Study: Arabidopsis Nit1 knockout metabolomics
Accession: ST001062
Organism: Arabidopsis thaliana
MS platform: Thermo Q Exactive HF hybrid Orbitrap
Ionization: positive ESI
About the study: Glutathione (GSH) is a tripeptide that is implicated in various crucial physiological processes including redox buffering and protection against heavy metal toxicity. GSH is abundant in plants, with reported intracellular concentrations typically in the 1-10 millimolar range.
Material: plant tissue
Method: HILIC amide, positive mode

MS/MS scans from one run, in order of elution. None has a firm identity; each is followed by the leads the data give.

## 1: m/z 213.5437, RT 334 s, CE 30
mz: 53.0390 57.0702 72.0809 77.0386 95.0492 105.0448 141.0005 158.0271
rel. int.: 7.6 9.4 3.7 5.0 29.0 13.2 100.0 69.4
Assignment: No confident formula. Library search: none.

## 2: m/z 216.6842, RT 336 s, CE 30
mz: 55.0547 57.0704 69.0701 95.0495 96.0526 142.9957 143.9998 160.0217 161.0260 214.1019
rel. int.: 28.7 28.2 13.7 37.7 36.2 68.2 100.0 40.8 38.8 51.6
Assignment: No confident formula. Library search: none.

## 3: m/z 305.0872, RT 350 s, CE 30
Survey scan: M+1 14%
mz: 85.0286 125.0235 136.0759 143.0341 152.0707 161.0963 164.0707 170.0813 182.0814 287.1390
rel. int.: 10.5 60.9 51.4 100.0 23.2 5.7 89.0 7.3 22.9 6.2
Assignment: Mass differences fit C6H10O5 to 143.0341, C6H12O6 to 125.0235. By mass alone: 170.0813 C8H12NO3+, 152.0707 C8H10NO2+, 143.0341 C6H7O4+, 136.0759 C8H10NO+, 125.0235 C6H5O3+, 85.0286 C4H5O2+. No confident formula. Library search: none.
